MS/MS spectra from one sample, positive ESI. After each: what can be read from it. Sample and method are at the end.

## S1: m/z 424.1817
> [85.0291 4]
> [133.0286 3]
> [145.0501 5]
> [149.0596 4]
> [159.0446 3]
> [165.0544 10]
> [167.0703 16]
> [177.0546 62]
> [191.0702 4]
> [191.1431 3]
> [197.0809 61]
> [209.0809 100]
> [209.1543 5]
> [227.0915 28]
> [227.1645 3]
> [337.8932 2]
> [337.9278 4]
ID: C17H30NO11+; most likely C17H26O11 as [M+NH4]+. No structure assigned. Retention 2.4 min.
Ranked candidates for C17H26O11 [M+NH4]+: COc1cc(C(O)C(O)CO)cc(OC)c1OC1OC(CO)C(O)C(O)C1O 10%; not listed 90%

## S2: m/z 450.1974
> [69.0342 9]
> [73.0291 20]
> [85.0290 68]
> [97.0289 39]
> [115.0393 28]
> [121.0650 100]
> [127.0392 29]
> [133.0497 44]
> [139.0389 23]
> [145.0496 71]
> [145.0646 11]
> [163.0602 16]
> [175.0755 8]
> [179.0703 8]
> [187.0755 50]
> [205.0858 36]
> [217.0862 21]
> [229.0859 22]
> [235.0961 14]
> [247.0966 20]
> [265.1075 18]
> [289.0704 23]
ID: Tentatively OCC1OC(OCCc2ccc(O)cc2)C(OC2OCC(O)C(O)C2O)C(O)C1O or a related isomer (C19H28O11, [M+NH4]+). Retention 3.2 min.
Ranked candidates for C19H28O11 [M+NH4]+: OCC1OC(OCCc2ccc(O)cc2)C(OC2OCC(O)C(O)C2O)C(O)C1O 29%; OCCc1ccc(OC2OC(COC3OCC(O)C(O)C3O)C(O)C(O)C2O)cc1 9%; Oc1ccc(CCOC2OC(COC3OCC(O)C(O)C3O)C(O)C(O)C2O)cc1 8%; Darendoside A, OCC1OC(OCCc2ccc(O)cc2)C(OC2OCC(O)(CO)C2O)C(O)C1O 3%; not listed 51%

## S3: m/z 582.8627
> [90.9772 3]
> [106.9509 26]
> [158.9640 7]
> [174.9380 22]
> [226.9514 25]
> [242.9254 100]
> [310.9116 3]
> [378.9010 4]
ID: Reads as inorganic or metal-containing ion. Retention 1.8 min.

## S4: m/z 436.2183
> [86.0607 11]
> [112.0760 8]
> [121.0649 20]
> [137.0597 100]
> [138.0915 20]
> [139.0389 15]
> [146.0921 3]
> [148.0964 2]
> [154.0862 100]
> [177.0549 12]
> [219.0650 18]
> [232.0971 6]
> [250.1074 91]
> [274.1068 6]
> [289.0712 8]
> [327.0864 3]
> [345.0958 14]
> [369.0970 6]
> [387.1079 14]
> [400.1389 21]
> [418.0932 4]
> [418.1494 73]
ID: Main product ions: 219.0650 C12H11O4+, 177.0549 C10H9O3+, 154.0862 C8H12NO2+, 139.0389 C7H7O3+, 137.0597 C8H9O2+, 121.0649 C8H9O+. Best ion formula, uncertain: C19H34NO10+. Retention 1.9 min.

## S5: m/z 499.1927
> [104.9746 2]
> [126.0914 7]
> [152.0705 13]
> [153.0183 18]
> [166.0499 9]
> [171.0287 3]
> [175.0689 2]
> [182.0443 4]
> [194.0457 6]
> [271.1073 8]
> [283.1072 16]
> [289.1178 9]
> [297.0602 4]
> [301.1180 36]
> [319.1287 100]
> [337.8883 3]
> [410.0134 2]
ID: Mass differences fit C6H12O6 to 319.1287. Fragment formulas: 319.1287 C16H19N2O5+, 301.1180 C16H17N2O4+. C22H31N2O11+; most likely C22H30N2O11 as [M+H]+. No structure assigned. Retention 3.4 min.

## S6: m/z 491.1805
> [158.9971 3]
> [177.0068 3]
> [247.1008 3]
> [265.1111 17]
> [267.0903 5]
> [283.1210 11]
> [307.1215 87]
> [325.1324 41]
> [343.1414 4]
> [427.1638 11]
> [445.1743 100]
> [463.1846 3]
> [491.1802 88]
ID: Mass differences fit CH2O2 to 445.1743, CH2O2 + H2O to 427.1638. Ranked ion formulas (unconfirmed): C19H31N4O9S+ (score 0.13, explains 92%). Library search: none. Retention 3.4 min.

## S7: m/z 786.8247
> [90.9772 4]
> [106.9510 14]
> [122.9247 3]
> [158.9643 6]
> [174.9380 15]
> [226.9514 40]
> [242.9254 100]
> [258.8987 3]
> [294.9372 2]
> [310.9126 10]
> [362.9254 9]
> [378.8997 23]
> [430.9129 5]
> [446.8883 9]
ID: Probably not a sample metabolite as such: salt cluster ion, C11H7O18F6Na9K+. Retention 1.8 min.

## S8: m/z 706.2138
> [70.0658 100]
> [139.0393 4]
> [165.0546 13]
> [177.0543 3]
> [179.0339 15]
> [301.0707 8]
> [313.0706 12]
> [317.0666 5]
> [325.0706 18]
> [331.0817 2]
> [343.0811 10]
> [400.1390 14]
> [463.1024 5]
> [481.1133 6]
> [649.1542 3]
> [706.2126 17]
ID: C36H36NO14+; most likely C36H35NO14 as [M+H]+. No structure assigned. This scan alone may not settle the call. Retention 1.9 min.

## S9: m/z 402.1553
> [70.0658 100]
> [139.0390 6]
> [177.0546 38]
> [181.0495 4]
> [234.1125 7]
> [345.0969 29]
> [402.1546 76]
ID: Best ion formula, uncertain: C21H24NO7+. Retention 3.4 min.
Ranked candidates for C21H23NO7 [M+H]+: Oc1cc(C2Oc3c(c(O)cc(O)c3C3CCN3C3CC3)CC2O)cc(O)c1O (in silico) 11%; not listed 89%

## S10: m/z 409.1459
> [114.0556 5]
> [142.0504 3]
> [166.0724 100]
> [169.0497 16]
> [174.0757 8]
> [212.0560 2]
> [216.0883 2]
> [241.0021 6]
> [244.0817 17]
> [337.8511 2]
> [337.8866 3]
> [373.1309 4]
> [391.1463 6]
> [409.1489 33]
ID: Best ion formula, uncertain: C18H26NaO9+. This scan alone may not settle the call. Much of the strong signal is not assigned to this ion. Retention 2.6 min.

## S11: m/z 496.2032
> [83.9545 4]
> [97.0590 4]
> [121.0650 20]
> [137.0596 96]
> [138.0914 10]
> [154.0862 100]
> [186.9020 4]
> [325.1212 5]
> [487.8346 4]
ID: The ion is C20H34NO13+. This scan alone may not settle the call. Retention 1.9 min.

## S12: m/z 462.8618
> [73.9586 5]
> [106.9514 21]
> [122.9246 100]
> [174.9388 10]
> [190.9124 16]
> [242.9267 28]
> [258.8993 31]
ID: Reads as inorganic or metal-containing ion. Retention 1.8 min.

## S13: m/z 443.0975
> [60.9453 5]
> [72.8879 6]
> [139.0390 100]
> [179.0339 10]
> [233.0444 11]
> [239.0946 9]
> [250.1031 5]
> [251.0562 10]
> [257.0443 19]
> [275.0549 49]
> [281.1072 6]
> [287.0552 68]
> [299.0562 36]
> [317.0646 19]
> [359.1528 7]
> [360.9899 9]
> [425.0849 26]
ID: C22H19O10+; most likely C22H18O10 as [M+H]+. No structure assigned. Retention 2.3 min.
Ranked candidates for C22H18O10 [M+H]+: O=C(c1cc(O)c(O)c(O)c1)C1(c2cc(O)cc(O)c2)Oc2cc(O)cc(O)c2CC1O 4%; O=C(O)c1ccc(O)c(O)c1C1Cc2c(O)cc(O)cc2OC1c1cc(O)c(O)c(O)c1 3%; O=C1C=C2OC(C(=O)c3cc(O)c(O)c(O)c3)(c3cc(O)c(O)c(O)c3)CCC2=C(O)C1 3%; not listed 90%

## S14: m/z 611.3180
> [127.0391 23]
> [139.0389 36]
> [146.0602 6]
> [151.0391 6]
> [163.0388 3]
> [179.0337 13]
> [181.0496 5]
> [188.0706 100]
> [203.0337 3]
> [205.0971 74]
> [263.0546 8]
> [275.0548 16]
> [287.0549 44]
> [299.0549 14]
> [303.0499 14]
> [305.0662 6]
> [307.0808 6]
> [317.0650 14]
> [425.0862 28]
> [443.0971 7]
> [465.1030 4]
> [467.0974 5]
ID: Low-mass fragments fit 139.0389 C7H7O3+, 127.0391 C6H7O3+. Ranked ion formulas (unconfirmed): C30H47N2O11+ (score 0.17, explains 85%). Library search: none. Retention 3.4 min.

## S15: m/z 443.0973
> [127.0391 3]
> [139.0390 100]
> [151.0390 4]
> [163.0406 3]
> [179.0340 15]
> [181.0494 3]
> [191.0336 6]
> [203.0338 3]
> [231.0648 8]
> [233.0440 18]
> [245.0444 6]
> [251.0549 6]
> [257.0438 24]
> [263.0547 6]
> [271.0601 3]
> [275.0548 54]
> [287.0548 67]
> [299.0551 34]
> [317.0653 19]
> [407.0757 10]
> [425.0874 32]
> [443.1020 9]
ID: Mass differences fit H2O to 425.0874. Fragments: 287.0548 C15H11O6+, 275.0548 C14H11O6+, 139.0390 C7H7O3+. C22H19O10+; most likely C22H18O10 as [M+H]+. No structure assigned. Retention 2.7 min.
Ranked candidates for C22H18O10 [M+H]+: O=C(c1cc(O)c(O)c(O)c1)C1(c2cc(O)cc(O)c2)Oc2cc(O)cc(O)c2CC1O 4%; O=C(O)c1ccc(O)c(O)c1C1Cc2c(O)cc(O)cc2OC1c1cc(O)c(O)c(O)c1 3%; O=C1C=C2OC(C(=O)c3cc(O)c(O)c(O)c3)(c3cc(O)c(O)c(O)c3)CCC2=C(O)C1 3%; not listed 90%

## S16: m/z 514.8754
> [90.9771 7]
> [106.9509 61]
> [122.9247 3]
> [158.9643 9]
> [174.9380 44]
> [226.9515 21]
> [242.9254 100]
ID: Reads as inorganic or metal-containing ion. Retention 1.8 min.

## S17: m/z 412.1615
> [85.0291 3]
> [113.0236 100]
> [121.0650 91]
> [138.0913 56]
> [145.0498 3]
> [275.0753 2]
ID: C19H26NO9+; most likely C19H25NO9 as [M+H]+. No structure assigned. Retention 2.3 min.

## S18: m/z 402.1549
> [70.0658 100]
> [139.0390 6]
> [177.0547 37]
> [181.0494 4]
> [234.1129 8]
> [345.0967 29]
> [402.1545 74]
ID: Main product ions: 345.0967 C18H17O7+, 177.0547 C10H9O3+, 70.0658 C4H8N+. Best ion formula, uncertain: C21H24NO7+. Retention 2.0 min.
Ranked candidates for C21H23NO7 [M+H]+: Oc1cc(C2Oc3c(c(O)cc(O)c3C3CCN3C3CC3)CC2O)cc(O)c1O (in silico) 11%; not listed 89%

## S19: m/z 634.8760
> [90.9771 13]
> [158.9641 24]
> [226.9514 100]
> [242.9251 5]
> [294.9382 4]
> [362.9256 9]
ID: Reads as inorganic or metal-containing ion. Retention 1.8 min.

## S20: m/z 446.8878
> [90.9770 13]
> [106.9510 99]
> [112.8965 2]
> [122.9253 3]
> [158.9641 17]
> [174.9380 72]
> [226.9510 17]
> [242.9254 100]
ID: Reads as inorganic or metal-containing ion. Retention 1.8 min.

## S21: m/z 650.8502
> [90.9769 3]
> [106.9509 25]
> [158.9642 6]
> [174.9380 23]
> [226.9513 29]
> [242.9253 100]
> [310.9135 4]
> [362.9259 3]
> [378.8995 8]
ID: Reads as inorganic or metal-containing ion. Retention 1.8 min.

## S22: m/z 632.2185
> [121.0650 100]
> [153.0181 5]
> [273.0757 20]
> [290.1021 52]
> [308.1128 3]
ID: Best ion formula, uncertain: C27H38NO16+. Retention 2.0 min.

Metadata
Species: Synsepalum dulcificum
Mass spectrometer: Orbitrap Fusion
Study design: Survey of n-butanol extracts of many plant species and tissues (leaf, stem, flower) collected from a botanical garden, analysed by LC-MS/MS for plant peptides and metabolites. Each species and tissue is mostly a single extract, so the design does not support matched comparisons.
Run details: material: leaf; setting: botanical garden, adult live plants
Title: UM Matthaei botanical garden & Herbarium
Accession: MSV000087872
